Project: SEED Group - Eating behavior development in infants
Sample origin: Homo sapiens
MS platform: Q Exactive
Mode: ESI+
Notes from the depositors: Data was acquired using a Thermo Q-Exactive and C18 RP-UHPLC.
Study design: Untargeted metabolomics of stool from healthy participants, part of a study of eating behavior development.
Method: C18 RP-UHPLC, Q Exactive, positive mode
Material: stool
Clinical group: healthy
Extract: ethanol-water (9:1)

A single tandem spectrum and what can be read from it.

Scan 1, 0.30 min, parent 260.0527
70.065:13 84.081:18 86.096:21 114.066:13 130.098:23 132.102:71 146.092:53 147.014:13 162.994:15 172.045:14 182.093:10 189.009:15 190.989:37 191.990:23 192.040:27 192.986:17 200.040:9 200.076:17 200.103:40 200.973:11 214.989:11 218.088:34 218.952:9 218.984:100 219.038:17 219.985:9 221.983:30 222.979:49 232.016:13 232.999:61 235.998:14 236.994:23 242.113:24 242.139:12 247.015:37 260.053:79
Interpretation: Likely inorganic or metal-containing ion. This scan alone may not settle the call. (p = 0.78)
